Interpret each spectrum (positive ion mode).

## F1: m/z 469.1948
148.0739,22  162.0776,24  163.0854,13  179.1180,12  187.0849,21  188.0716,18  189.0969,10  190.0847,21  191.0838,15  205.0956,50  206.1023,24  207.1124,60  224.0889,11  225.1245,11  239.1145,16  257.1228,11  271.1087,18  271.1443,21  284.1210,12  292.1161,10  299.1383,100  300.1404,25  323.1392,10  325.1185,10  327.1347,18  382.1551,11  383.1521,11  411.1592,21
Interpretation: Best ion formula, uncertain: C25H29N2O7+. RT 4.5 min.
Peak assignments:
  299.1383 C17H19N2O3+
  292.1161 C15H18NO5+
  271.1087 C20H15O+
  225.1245 C16H17O+
  224.0889 C11H14NO4+
  207.1124 C11H15N2O2+
  206.1023 C8H16NO5+
  205.0956 C11H13N2O2+
  191.0838 C15H11+
  190.0847 C11H12NO2+
  187.0849 C11H11N2O+
  179.1180 C10H15N2O+
  163.0854 C9H11N2O+
  148.0739 C9H10NO+

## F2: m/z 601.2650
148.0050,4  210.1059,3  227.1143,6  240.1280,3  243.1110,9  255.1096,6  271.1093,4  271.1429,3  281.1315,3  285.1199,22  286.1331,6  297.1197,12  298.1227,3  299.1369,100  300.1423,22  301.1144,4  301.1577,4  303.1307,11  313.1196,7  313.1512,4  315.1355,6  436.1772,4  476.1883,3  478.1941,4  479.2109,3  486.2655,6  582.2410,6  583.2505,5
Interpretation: Likely formula C33H36N4O7 ([M+H]+, ion C33H37N4O7+). Class: Tetrapyrroles and derivatives. RT 4.5 min.
Peak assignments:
  583.2505 C33H35N4O6+
  315.1355 C22H19O2+
  313.1196 C22H17O2+
  303.1307 C16H19N2O4+
  299.1369 C17H19N2O3+
  286.1331 C19H16N3+
  255.1096 C15H15N2O2+
  243.1110 C14H15N2O2+

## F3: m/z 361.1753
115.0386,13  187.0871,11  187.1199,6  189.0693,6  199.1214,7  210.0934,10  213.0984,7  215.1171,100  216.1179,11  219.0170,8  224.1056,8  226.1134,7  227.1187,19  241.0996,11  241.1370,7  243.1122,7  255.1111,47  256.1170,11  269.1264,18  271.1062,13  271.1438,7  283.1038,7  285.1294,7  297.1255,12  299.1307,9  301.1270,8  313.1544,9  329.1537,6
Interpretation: Likely formula C19H24N2O5 ([M+H]+, ion C19H25N2O5+). This scan alone may not settle the call. RT 4.6 min.
Peak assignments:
  313.1544 C18H21N2O3+
  283.1038 C16H15N2O3+
  271.1438 C16H19N2O2+
  271.1062 C15H15N2O3+
  269.1264 C16H17N2O2+
  255.1111 C15H15N2O2+
  243.1122 C14H15N2O2+
  224.1056 C15H14NO+
  215.1171 C13H15N2O+
  199.1214 C13H15N2+
  189.0693 C15H9+
  187.0871 C11H11N2O+
  115.0386 C5H7O3+

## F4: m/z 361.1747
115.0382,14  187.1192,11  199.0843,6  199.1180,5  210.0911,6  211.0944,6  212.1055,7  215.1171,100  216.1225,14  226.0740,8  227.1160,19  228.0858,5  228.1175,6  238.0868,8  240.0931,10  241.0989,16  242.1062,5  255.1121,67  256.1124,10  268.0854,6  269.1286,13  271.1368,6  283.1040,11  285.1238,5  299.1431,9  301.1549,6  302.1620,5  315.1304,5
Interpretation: Likely formula C19H24N2O5 ([M+H]+, ion C19H25N2O5+). This scan alone may not settle the call. RT 4.6 min.
Peak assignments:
  315.1304 C17H19N2O4+
  301.1549 C17H21N2O3+
  285.1238 C16H17N2O3+
  283.1040 C16H15N2O3+
  269.1286 C16H17N2O2+
  255.1121 C15H15N2O2+
  228.0858 C10H14NO5+
  227.1160 C14H15N2O+
  215.1171 C13H15N2O+
  212.1055 C14H14NO+
  211.0944 C11H15O4+
  210.0911 C14H12NO+
  199.0843 C12H11N2O+
  115.0382 C5H7O3+

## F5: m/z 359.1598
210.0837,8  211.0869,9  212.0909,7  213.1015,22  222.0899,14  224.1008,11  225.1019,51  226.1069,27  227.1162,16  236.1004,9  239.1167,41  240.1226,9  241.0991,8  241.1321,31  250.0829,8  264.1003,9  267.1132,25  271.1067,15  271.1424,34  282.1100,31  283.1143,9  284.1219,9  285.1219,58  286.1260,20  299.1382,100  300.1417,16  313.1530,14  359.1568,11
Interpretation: Likely formula C19H22N2O5 ([M+H]+, ion C19H23N2O5+). RT 4.7 min.
Peak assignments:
  359.1568 C19H23N2O5+ (precursor)
  313.1530 C18H21N2O3+
  299.1382 C17H19N2O3+
  285.1219 C16H17N2O3+
  282.1100 C17H16NO3+
  271.1424 C16H19N2O2+
  271.1067 C15H15N2O3+
  267.1132 C16H15N2O2+
  264.1003 C17H14NO2+
  250.0829 C16H12NO2+
  241.1321 C15H17N2O+
  239.1167 C15H15N2O+
  227.1162 C14H15N2O+
  226.1069 C11H16NO4+
  225.1019 C14H13N2O+
  222.0899 C15H12NO+
  213.1015 C13H13N2O+
  212.0909 C10H14NO4+
  211.0869 C13H11N2O+

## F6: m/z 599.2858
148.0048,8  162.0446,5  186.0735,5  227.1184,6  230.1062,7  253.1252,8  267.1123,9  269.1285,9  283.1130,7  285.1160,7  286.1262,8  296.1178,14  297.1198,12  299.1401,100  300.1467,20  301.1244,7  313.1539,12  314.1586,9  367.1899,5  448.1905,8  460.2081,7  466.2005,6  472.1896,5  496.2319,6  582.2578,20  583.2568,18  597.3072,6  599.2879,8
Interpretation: Best ion formula, uncertain: C34H39N4O6+. Class: Tetrapyrroles and derivatives. RT 4.7 min.
Peak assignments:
  599.2879 C34H39N4O6+ (precursor)
  582.2578 C34H36N3O6+
  472.1896 C32H26NO3+
  466.2005 C30H28NO4+
  460.2081 C28H30NO5+
  314.1586 C15H24NO6+
  313.1539 C18H21N2O3+
  300.1467 C20H18N3+
  299.1401 C22H19O+
  286.1262 C13H20NO6+
  285.1160 C11H17N4O5+
  267.1123 C16H15N2O2+
  227.1184 C14H15N2O+
Ranked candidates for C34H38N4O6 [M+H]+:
  CN1CCC23c4c5ccc(O)c4OC2C(=NN=C2CCC4(O)C6Cc7ccc(O)c8c7C4(CCN6C)C2O8)CCC3(O)C1C5 23%
  none of these 77%

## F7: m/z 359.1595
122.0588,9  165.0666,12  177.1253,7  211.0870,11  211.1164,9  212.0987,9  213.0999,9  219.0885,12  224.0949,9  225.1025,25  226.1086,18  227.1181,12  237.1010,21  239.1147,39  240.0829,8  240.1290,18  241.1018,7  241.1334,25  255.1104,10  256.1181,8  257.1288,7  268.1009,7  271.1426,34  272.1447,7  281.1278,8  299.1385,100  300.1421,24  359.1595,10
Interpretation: Likely formula C19H22N2O5 ([M+H]+, ion C19H23N2O5+). This scan alone may not settle the call. RT 4.8 min.
Peak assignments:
  359.1595 C19H23N2O5+ (precursor)
  299.1385 C17H19N2O3+
  281.1278 C17H17N2O2+
  271.1426 C16H19N2O2+
  257.1288 C15H17N2O2+
  256.1181 C12H18NO5+
  255.1104 C15H15N2O2+
  241.1334 C15H17N2O+
  239.1147 C15H15N2O+
  237.1010 C15H13N2O+
  227.1181 C14H15N2O+
  225.1025 C14H13N2O+
  213.0999 C13H13N2O+
  211.0870 C13H11N2O+
  177.1253 C12H17O+
  122.0588 C7H8NO+

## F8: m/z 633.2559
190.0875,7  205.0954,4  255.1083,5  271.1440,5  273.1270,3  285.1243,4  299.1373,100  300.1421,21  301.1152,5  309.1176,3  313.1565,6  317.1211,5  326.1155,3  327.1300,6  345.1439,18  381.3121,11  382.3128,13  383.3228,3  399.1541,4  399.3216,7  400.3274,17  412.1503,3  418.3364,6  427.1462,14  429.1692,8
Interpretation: Best ion formula, uncertain: C33H37N4O9+. This spectrum alone may not be enough to confirm it. RT 4.9 min.
Peak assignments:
  429.1692 C27H25O5+
  301.1152 C16H17N2O4+
  299.1373 C17H19N2O3+
  271.1440 C16H19N2O2+
  255.1083 C10H15N4O4+

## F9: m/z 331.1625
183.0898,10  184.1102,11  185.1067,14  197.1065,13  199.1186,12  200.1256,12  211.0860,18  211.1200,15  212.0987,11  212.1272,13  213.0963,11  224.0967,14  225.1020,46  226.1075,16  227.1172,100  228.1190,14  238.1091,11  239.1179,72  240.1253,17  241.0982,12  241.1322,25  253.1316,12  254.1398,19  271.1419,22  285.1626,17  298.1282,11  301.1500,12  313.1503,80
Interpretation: Likely formula C18H22N2O4 ([M+H]+, ion C18H23N2O4+). This scan alone may not settle the call. RT 5.0 min.
Peak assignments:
  313.1503 C18H21N2O3+
  271.1419 C16H19N2O2+
  253.1316 C16H17N2O+
  241.1322 C15H17N2O+
  239.1179 C15H15N2O+
  227.1172 C14H15N2O+
  225.1020 C14H13N2O+
  212.1272 C11H18NO3+
  211.1200 C14H15N2+
  211.0860 C13H11N2O+
  200.1256 C10H18NO3+
  197.1065 C13H13N2+
  185.1067 C12H13N2+
  184.1102 C13H14N+
  183.0898 C12H11N2+
Ranked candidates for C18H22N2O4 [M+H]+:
  CCC1=C(C)C(=O)NC1=Cc1[nH]c(C=O)c(CCC(=O)OC)c1C 6%
  CCC1=C(C)C(=Cc2[nH]c(C=O)c(CCC(=O)OC)c2C)NC1=O 5%
  none of these 89%

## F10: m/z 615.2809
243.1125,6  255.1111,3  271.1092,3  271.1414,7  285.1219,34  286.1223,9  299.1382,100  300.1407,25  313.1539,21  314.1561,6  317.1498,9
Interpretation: Best ion formula, uncertain: C34H39N4O7+. RT 5.0 min.
Peak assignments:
  313.1539 C18H21N2O3+
  299.1382 C17H19N2O3+
  285.1219 C16H17N2O3+
  271.1414 C16H19N2O2+
  243.1125 C14H15N2O2+

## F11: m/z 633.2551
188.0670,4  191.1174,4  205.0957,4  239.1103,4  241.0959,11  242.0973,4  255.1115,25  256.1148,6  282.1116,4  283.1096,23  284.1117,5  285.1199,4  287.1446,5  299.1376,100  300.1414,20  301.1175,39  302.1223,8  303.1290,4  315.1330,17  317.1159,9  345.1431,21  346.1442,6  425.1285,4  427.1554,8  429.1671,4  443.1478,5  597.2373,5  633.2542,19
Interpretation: Best ion formula, uncertain: C33H37N4O9+. This spectrum alone may not be enough to confirm it. RT 5.0 min.
Peak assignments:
  633.2542 C33H37N4O9+ (precursor)
  443.1478 C27H23O6+
  345.1431 C18H21N2O5+
  317.1159 C21H17O3+
  315.1330 C17H19N2O4+
  303.1290 C11H19N4O6+
  301.1175 C16H17N2O4+
  299.1376 C17H19N2O3+
  287.1446 C9H23N2O8+
  255.1115 C15H15N2O2+
  241.0959 C14H13N2O2+
  205.0957 C11H13N2O2+
  191.1174 C11H15N2O+

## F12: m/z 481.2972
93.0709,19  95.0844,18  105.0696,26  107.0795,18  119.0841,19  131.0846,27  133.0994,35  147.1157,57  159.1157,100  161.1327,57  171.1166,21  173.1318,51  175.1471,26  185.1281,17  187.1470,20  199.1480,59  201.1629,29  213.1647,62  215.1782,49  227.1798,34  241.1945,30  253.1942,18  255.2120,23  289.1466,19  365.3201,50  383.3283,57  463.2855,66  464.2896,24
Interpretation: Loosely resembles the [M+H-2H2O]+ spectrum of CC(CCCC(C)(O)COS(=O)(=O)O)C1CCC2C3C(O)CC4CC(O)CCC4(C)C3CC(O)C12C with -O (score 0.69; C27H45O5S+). Tentative formulas, best first: C27H45O5S+ (score 0.88, explains 100%). Assuming C27H45O5S+: peaks explained: 463.2855 C27H43O4S+, 383.3283 C27H43O+, 365.3201 C24H45S+, 289.1466 C14H25O4S+, 255.2120 C16H31S+, 253.1942 C19H25+, 241.1945 C18H25+, 215.1782 C16H23+, 213.1647 C13H25S+, 201.1629 C15H21+, 199.1480 C15H19+, 187.1470 C14H19+, 175.1471 C13H19+, 173.1318 C13H17+, 171.1166 C13H15+, 161.1327 C12H17+, 159.1157 C12H15+, 147.1157 C11H15+, 133.0994 C10H13+, 131.0846 C10H11+, 119.0841 C9H11+, 105.0696 C8H9+, 95.0844 C7H11+. Mass differences fit H2O to 463.2855. RT 5.1 min.

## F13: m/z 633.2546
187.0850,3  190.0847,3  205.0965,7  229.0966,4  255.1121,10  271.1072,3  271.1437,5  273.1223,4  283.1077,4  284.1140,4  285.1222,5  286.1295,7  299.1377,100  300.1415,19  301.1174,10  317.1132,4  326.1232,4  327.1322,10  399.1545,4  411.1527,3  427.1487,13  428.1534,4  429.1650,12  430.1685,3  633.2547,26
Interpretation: Best ion formula, uncertain: C33H37N4O9+. RT 5.1 min.
Peak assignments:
  633.2547 C33H37N4O9+ (precursor)
  327.1322 C18H19N2O4+
  326.1232 C15H20NO7+
  301.1174 C16H17N2O4+
  299.1377 C17H19N2O3+
  285.1222 C16H17N2O3+
  273.1223 C15H17N2O3+
  271.1437 C16H19N2O2+
  255.1121 C15H15N2O2+
  205.0965 C11H13N2O2+

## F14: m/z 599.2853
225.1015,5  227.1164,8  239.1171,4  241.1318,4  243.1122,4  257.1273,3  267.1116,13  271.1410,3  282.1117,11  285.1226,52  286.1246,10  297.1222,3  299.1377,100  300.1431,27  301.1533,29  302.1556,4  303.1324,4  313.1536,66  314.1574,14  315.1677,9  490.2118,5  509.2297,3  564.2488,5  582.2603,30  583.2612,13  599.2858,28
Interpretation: Tentatively C=CC1=C(C)C(=Cc2[nH]c(Cc3[nH]c(C=C4NC(=O)C(C)=C4C=C)c(C)c3CCC(=O)O)c(CCC(=O)OC)c2C)NC1=O or a related isomer (C34H38N4O6, [M+H]+). Class: Tetrapyrroles and derivatives. RT 5.1 min.
Peak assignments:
  599.2858 C34H39N4O6+ (precursor)
  582.2603 C34H36N3O6+
  564.2488 C34H34N3O5+
  490.2118 C31H28N3O3+
  315.1677 C18H23N2O3+
  313.1536 C18H21N2O3+
  303.1324 C16H19N2O4+
  301.1533 C17H21N2O3+
  299.1377 C17H19N2O3+
  285.1226 C16H17N2O3+
  282.1117 C17H16NO3+
  267.1116 C16H15N2O2+
  239.1171 C15H15N2O+
  227.1164 C14H15N2O+
  225.1015 C14H13N2O+
Ranked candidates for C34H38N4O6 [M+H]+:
  C=CC1=C(C)C(=Cc2[nH]c(Cc3[nH]c(C=C4NC(=O)C(C)=C4C=C)c(C)c3CCC(=O)O)c(CCC(=O)OC)c2C)NC1=O 10%
  C=CC1=C(C)C(=O)NC1=Cc1[nH]c(Cc2[nH]c(C=C3NC(=O)C(C)=C3C=C)c(C)c2CCC(=O)OC)c(CCC(=O)O)c1C 4%
  none of these 86%

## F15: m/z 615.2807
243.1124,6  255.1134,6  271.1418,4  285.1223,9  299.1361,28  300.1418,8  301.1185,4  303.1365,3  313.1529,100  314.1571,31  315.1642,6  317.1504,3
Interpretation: Best ion formula, uncertain: C34H39N4O7+. RT 5.1 min.
Peak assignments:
  315.1642 C13H23N4O5+
  313.1529 C18H21N2O3+
  299.1361 C17H19N2O3+
  285.1223 C16H17N2O3+
  243.1124 C14H15N2O2+

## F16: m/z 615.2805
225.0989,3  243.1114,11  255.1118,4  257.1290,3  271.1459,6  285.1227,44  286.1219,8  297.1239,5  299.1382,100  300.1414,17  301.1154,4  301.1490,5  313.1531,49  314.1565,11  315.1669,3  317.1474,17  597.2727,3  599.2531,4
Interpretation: Best ion formula, uncertain: C34H39N4O7+. RT 5.2 min.
Peak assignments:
  317.1474 C17H21N2O4+
  313.1531 C18H21N2O3+
  301.1490 C12H21N4O5+
  299.1382 C17H19N2O3+
  286.1219 C20H16NO+
  285.1227 C16H17N2O3+
  271.1459 C21H19+
  255.1118 C15H15N2O2+
  243.1114 C14H15N2O2+

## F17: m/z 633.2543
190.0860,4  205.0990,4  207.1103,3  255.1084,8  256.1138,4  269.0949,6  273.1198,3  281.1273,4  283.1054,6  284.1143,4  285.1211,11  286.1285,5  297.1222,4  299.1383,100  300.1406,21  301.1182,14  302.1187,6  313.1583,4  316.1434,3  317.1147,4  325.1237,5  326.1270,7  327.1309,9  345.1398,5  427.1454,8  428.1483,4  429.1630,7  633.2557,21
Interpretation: Best ion formula, uncertain: C33H37N4O9+. This spectrum alone may not be enough to confirm it. RT 5.2 min.
Peak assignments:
  633.2557 C33H37N4O9+ (precursor)
  429.1630 C22H25N2O7+
  327.1309 C18H19N2O4+
  326.1270 C21H16N3O+
  299.1383 C17H19N2O3+
  297.1222 C17H17N2O3+
  286.1285 C13H20NO6+
  285.1211 C16H17N2O3+
  283.1054 C16H15N2O3+
  255.1084 C10H15N4O4+
  205.0990 C16H13+

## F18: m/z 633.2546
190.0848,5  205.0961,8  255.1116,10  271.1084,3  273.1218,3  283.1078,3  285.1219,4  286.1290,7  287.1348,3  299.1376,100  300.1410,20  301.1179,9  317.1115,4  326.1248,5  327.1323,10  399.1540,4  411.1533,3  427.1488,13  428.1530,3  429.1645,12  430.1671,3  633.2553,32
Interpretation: Best ion formula, uncertain: C33H37N4O9+. RT 5.2 min.
Peak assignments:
  633.2553 C33H37N4O9+ (precursor)
  327.1323 C18H19N2O4+
  326.1248 C21H16N3O+
  317.1115 C16H17N2O5+
  299.1376 C17H19N2O3+
  285.1219 C16H17N2O3+
  255.1116 C15H15N2O2+
  205.0961 C11H13N2O2+
  190.0848 C11H12NO2+

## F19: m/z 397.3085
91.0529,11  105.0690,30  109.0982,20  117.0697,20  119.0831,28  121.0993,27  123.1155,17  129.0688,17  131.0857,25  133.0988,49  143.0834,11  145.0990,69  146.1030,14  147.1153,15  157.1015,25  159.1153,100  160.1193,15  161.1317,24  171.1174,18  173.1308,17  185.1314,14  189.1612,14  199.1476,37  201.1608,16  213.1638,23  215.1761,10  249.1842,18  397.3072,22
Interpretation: Likely formula C27H44O4 ([M+H-2H2O]+, ion C27H41O2+). Class: Steroids and steroid derivatives. RT 5.3 min.
Peak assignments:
  397.3072 C27H41O2+ (precursor)
  249.1842 C16H25O2+
  213.1638 C16H21+
  201.1608 C15H21+
  199.1476 C15H19+
  189.1612 C14H21+
  185.1314 C14H17+
  173.1308 C13H17+
  161.1317 C12H17+
  159.1153 C12H15+
  157.1015 C12H13+
  147.1153 C11H15+
  145.0990 C11H13+
  143.0834 C11H11+
  131.0857 C10H11+
  129.0688 C10H9+
  123.1155 C9H15+
  121.0993 C9H13+
  117.0697 C9H9+
  105.0690 C8H9+
  91.0529 C7H7+

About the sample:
Organism or sample type: Homo sapiens
Acquired on: maXis
Sample metadata: material: plasma
Project: S aureus infection biomarkers
